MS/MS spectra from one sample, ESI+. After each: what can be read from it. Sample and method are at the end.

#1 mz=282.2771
282.278 100 precursor
265.252 24 C18H33O+ (NH3 lost)
247.241 23 C18H31+ (H2O + NH3 lost)
97.101 6 C7H13+
135.116 5 C10H15+
149.132 5 C11H17+
111.116 5 C8H15+
114.091 5 C6H12NO+
95.085 4 C7H11+
128.107 4 C7H14NO+
Call: A weak lead: FA 18:1 amide, C18H35NO, [M+H]+. (p = 0.61). Observed at 90.0 min.

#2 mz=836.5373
651.531 100
184.073 70 C5H15NO4P+
207.997 30
341.304 21 C21H41O3+
95.085 10 C7H11+
131.085 7 C10H11+
385.273 7 C25H37O3+
119.085 6 C9H11+
145.101 6 C11H13+
93.069 5 C7H9+
Call: The ion is C46H79NO10P+. Class: Glycerophospholipids. (p = 1.00). Observed at 51.6 min.

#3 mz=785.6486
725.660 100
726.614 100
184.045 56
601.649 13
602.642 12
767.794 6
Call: The ion is C45H90N2O6P+. Observed at 58.2 min.

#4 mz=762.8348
762.840 100 precursor
506.565 47 C35H72N+
534.596 23 C37H76N+
744.831 19 C52H106N+ (H2O lost)
507.568 13
745.834 8
296.331 8 C20H42N+
184.073 7
535.599 6
450.503 5 C31H64N+
Call: Tentatively hexadecyl-hydroxy-dioctadecylazanium, CCCCCCCCCCCCCCCCCC[N+](O)(CCCCCCCCCCCCCCCC)CCCCCCCCCCCCCCCCCC or a related isomer (C52H108NO, [M]+). (p = 0.67). Observed at 72.2 min.
Candidates for C52H108NO [M]+, with the chance of each: hexadecyl-hydroxy-dioctadecylazanium, CCCCCCCCCCCCCCCCCC[N+](O)(CCCCCCCCCCCCCCCC)CCCCCCCCCCCCCCCCCC (0.67); not listed (0.33)

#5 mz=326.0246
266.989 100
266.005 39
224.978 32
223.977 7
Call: Losses from the precursor: C2H4O2 to 266.005. Candidate ion formulas, none certain: C14H7F3NO5+ (score 0.30, explains 83%). Observed at 79.0 min.

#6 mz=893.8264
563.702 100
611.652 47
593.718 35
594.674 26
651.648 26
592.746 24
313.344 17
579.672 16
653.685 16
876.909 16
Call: Tentative composition C55H109N2O6+. Another ion of the same compound would help confirm this. Observed at 71.7 min.

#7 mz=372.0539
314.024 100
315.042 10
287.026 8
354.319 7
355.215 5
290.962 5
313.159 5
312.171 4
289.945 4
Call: Likely inorganic or metal-containing ion. A better scan would help confirm this. (p = 0.78). Observed at 81.8 min.

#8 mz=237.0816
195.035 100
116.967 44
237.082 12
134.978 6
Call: Probably not a sample metabolite as such: calcium adduct ion, CaC8H21O3S+. (p = 0.93). Observed at 54.5 min.

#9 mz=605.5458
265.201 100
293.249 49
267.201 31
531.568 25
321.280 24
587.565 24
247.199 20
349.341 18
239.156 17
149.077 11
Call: The ion is C39H73O4+. A better scan would help confirm this. Observed at 73.0 min.

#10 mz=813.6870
557.526 100
585.543 78 C36H73O5+
571.536 51
545.545 42
559.544 30 C38H71O2+
531.536 24
795.887 21
558.520 20
586.573 18
573.582 15
Call: Tentative composition C50H94NaO6+. Another ion of the same compound would help confirm this. (p = 0.52). Observed at 70.2 min.

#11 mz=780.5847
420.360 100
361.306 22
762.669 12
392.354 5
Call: The ion is C45H83NO7P+. Class: Glycerophospholipids. A better scan would help confirm this. (p = 0.98). Observed at 61.2 min.

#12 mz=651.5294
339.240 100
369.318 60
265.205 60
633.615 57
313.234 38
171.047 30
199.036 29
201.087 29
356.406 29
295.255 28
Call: The ion is C43H71O4+. A better scan would help confirm this. Observed at 71.6 min.

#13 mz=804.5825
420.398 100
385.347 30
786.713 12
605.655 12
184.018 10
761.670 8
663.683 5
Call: The ion is C47H83NO7P+. A better scan would help confirm this. Observed at 60.8 min.

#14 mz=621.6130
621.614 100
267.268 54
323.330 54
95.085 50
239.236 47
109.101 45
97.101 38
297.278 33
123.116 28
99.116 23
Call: Candidate ion formulas, none certain: C41H81O3+ (score 0.74, explains 90%). Top candidate: [M+H]+ of C41H80O3. If C41H81O3+: fragment formulas: 323.330 C22H43O+, 297.278 C19H37O2+, 267.268 C18H35O+, 239.236 C16H31O+, 123.116 C9H15+, 109.101 C8H13+, 99.116 C7H15+, 97.101 C7H13+, 95.085 C7H11+. Observed at 68.3 min.

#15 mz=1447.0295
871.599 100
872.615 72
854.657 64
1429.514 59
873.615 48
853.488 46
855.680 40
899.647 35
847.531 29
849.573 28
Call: Tentative composition C79H150NO17P2+. Much of the strong signal is not assigned to this ion. Observed at 68.2 min.

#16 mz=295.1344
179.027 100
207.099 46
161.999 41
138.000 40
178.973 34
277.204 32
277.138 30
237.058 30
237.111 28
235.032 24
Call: No annotation. Observed at 82.9 min.

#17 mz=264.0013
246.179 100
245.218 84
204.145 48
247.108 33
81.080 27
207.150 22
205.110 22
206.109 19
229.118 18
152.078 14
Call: Tentative composition C4H12NO8P2+. A better scan would help confirm this. Much of the strong signal is not assigned to this ion. Observed at 88.8 min.

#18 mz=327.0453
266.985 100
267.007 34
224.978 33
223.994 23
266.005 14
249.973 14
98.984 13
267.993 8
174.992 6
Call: Tentative composition C13H15N2O4S2+. A better scan would help confirm this. Observed at 83.7 min.

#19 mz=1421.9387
274.968 100 C3H10NaO9P2+
575.502 18
573.486 16
576.505 15
574.489 14
256.958 12 C3H8NaO8P2+
547.470 11
601.518 10
602.521 10
548.474 10
Call: Tentative composition C77H140NaO17P2+. (p = 0.51). Observed at 65.1 min.

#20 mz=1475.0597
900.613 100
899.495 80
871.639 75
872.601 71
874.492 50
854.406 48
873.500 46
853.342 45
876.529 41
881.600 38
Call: Tentative composition C81H154NO17P2+. Much of the strong signal is not assigned to this ion. Observed at 69.3 min.

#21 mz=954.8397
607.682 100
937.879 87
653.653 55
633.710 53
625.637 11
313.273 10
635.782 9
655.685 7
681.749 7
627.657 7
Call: Tentative composition C61H112NO6+. A better scan would help confirm this. Observed at 72.2 min.

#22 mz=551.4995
551.501 100 precursor
95.085 33 C7H11+
109.101 25 C8H13+
239.236 21 C16H31O+
123.116 15 C9H15+
97.101 11 C7H13+
137.132 8 C10H17+
111.116 5 C8H15+
221.226 4 C16H29+
495.264 4
Call: The ion is C35H67O4+. Class: Glycerolipids. (p = 1.00). Observed at 71.5 min.

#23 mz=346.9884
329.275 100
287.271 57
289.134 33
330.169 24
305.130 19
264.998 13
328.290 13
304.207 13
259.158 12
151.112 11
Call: Not annotated. Observed at 80.0 min.

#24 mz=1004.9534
703.718 100
605.587 87 C40H77O3+
705.781 78 C49H101O+
591.581 45
717.747 24 C49H97O2+
731.775 23
619.617 20
691.715 16
723.752 16
689.695 12
Call: Tentative composition C64H126NO6+. Class: Glycerolipids. (p = 0.78). Observed at 74.7 min.

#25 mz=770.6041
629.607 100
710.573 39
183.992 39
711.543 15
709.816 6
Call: Tentative composition C44H85NO7P+. A better scan would help confirm this. Observed at 57.9 min.

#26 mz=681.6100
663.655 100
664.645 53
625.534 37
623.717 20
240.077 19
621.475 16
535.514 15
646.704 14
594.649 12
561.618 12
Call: Likely inorganic or metal-containing ion. (p = 0.65). Observed at 63.8 min.

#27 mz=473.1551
237.042 100 C11H10ClN2O2+
417.256 73
455.410 36
413.180 21 C21H25N4O5+ (C2HCl lost)
388.082 13 C19H17ClN2O5+•
415.287 12
391.116 9 C18H20ClN4O4+ (C5H6O lost)
195.044 8 C13H7O2+
456.290 8
399.321 5
Call: Tentative composition C23H26ClN4O5+. (p = 0.55). Observed at 88.8 min.

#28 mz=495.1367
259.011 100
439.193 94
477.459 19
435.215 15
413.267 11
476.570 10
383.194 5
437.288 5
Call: Tentative composition C23H25ClN4NaO5+. Another ion of the same compound would help confirm this. Observed at 83.1 min.

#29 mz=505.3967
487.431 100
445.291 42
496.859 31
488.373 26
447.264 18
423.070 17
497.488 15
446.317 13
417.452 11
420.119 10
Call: Tentative composition C30H53N2O4+. Observed at 90.0 min.

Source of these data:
Organism or sample type: Homo sapiens
MS platform: LTQ Orbitrap Velos
Run details: material: Calu-3 2B4 cells; method: lipidomics, positive mode; time: 0 hours; treatment: MERS-CoV delta16 mutant infection
Title: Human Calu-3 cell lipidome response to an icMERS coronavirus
